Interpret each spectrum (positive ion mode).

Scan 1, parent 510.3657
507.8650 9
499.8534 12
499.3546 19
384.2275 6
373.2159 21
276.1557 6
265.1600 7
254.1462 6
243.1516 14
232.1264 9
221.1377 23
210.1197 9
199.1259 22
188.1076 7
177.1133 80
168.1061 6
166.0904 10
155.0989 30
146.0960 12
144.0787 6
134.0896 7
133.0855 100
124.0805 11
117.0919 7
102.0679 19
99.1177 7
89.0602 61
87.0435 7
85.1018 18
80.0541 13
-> Fragments with one fitting formula: 146.0960 C10H12N+, 89.0602 C4H9O2+, 87.0435 C4H7O2+, 85.1018 C6H13+. Often a marker: 89.0602 (polyethylene glycol unit); isomers are possible. RT 8.1 min.

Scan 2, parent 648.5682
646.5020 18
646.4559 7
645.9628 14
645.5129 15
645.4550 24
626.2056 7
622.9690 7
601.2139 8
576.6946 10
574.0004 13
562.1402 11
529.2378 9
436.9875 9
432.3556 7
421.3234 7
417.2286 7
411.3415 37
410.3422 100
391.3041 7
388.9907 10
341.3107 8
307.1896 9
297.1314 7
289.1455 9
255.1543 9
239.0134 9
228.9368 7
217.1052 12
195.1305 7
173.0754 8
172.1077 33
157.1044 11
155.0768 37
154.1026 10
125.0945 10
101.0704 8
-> Fragments with one fitting formula: 172.1077 C7H14N3O2+, 101.0704 C4H9N2O+. RT 9.8 min.

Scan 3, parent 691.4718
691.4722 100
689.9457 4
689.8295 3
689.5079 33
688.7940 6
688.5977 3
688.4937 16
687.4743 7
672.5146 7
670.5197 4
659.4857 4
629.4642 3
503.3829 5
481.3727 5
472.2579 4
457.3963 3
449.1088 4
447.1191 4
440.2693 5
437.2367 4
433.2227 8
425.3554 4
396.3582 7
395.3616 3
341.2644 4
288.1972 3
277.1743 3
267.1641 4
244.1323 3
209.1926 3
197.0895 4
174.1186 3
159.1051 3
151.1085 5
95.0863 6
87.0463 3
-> Fragments with one fitting formula: 95.0863 C7H11+. RT 8.4 min.

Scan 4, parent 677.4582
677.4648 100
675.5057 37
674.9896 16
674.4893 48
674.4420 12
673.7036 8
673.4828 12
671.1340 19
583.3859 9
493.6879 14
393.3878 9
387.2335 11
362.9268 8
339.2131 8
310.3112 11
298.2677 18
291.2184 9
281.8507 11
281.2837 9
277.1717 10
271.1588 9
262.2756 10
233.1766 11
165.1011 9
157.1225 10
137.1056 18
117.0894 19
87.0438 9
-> Fragments with one fitting formula: 157.1225 C9H17O2+, 87.0438 C4H7O2+. RT 9.2 min.

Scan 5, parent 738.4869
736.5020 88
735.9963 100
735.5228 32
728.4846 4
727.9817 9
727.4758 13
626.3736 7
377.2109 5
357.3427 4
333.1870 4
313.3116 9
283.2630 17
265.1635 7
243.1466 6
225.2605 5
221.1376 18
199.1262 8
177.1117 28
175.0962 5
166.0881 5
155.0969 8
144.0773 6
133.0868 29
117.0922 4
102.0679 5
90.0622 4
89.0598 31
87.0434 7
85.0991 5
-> Fragments with one fitting formula: 89.0598 C4H9O2+, 87.0434 C4H7O2+. Often a marker: 89.0598 (polyethylene glycol unit); isomers are possible. RT 7.3 min.

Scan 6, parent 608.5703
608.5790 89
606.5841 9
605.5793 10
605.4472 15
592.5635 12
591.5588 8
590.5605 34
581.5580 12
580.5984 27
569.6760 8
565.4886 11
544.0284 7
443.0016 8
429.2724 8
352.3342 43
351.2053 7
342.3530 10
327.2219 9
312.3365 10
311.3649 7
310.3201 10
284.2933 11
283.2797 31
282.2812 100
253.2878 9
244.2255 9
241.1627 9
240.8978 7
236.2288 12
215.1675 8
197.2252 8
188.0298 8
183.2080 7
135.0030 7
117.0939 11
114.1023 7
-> Losses from the precursor: H2O to 590.5605, HCN to 581.5580. Fragments with one fitting formula: 114.1023 C5H12N3+. RT 9.9 min.

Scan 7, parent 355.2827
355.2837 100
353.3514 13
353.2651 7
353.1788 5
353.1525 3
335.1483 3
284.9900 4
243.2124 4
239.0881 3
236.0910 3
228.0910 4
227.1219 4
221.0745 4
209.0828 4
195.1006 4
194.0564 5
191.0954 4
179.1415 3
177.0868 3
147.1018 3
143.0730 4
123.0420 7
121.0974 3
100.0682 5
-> Fragments with one fitting formula: 147.1018 C7H15O3+, 121.0974 C4H13N2O2+. RT 10.1 min.

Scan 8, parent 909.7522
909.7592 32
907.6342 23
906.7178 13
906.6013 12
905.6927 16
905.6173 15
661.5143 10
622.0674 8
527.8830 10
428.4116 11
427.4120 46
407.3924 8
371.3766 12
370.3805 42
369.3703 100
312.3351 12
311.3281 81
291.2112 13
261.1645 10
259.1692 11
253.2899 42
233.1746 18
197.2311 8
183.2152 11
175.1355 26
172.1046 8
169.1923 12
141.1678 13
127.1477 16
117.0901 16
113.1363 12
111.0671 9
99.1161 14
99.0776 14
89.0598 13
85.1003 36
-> Fragments with one fitting formula: 127.1477 C9H19+, 99.1161 C7H15+, 89.0598 C4H9O2+. RT 8.8 min.

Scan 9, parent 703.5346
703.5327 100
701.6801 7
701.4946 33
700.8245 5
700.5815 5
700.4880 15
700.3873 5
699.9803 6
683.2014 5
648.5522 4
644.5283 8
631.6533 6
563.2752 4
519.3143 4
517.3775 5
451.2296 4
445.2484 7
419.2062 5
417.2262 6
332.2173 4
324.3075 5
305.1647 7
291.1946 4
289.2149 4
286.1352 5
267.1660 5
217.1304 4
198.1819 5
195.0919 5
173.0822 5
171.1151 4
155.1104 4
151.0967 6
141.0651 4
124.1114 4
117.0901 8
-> Fragments with one fitting formula: 173.0822 C9H9N4+, 141.0651 C6H9N2O2+, 124.1114 C8H14N+. RT 8.6 min.

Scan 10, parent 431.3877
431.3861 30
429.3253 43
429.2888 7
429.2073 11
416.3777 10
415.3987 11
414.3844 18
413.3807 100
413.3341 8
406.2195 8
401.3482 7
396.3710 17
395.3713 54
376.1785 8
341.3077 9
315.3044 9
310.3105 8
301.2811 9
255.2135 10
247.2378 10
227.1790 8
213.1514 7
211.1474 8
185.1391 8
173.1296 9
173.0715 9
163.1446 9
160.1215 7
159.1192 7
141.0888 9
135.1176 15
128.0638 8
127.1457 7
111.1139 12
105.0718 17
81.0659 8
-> Ion formula C29H51O2+; adduct and structure open. RT 8.9 min.

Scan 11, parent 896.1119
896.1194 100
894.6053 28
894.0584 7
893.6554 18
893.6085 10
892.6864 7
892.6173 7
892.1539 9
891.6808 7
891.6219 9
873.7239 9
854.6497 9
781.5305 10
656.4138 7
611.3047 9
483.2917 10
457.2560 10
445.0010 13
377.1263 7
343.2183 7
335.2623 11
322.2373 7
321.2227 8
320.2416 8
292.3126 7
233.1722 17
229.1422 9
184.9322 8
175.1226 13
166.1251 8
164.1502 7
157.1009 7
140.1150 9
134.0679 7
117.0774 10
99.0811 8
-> Fragments with one fitting formula: 157.1009 C12H13+, 99.0811 C6H11O+. RT 8.8 min.

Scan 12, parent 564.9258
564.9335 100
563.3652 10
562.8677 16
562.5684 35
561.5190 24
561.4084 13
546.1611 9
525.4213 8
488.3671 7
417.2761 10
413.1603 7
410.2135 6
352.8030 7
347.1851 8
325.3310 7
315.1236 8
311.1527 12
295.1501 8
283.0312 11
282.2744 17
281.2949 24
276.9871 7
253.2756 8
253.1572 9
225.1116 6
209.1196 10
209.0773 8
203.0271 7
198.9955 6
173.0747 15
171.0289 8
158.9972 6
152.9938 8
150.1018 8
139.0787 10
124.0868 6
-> Fragments with one fitting formula: 150.1018 C8H12N3+, 124.0868 C6H10N3+. RT 10.3 min.

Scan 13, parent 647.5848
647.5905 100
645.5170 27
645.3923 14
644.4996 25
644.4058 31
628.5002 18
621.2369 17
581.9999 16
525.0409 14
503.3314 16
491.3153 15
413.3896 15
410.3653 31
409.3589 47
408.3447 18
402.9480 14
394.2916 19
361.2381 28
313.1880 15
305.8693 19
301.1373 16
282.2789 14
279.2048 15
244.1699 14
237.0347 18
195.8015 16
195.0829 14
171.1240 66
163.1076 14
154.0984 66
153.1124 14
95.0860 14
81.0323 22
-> Fragments with one fitting formula: 171.1240 C7H15N4O+, 163.1076 C6H15N2O3+, 95.0860 C7H11+. RT 9.4 min.

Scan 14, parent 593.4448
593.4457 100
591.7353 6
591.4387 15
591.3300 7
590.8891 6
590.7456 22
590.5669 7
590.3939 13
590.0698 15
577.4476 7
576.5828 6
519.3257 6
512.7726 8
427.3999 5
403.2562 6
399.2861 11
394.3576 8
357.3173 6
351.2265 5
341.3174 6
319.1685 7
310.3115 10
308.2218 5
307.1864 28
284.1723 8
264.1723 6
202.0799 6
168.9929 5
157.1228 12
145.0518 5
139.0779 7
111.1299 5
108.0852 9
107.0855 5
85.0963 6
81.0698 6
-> Fragments with one fitting formula: 157.1228 C9H17O2+, 107.0855 C8H11+, 81.0698 C6H9+. RT 8.8 min.

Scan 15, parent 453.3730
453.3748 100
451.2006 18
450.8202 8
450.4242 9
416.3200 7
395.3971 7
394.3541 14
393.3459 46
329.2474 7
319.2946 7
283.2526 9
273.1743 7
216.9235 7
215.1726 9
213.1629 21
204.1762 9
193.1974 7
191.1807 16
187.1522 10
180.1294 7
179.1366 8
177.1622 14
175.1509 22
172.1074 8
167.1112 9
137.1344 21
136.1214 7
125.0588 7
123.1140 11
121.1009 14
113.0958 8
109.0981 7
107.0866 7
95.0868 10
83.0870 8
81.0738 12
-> Best ion formula, uncertain: C31H49O2+. RT 8.8 min.

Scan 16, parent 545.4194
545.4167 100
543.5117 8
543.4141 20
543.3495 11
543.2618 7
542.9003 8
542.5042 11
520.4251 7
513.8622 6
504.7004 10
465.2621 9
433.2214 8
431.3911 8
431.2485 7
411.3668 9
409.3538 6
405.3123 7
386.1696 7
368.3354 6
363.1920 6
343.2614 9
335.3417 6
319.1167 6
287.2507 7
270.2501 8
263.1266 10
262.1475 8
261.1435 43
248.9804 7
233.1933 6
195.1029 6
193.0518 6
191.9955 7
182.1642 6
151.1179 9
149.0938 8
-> Best ion formula, uncertain: C34H57O5+. RT 8.7 min.

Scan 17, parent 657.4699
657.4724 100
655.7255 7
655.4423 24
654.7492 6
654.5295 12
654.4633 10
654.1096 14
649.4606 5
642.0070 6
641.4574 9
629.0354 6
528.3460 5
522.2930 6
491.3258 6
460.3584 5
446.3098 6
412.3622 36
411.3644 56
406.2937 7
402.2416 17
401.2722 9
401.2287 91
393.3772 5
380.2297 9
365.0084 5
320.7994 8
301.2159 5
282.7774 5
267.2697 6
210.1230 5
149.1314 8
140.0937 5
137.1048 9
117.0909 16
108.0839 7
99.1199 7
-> Best ion formula, uncertain: C38H66NaO7+. RT 8.9 min.
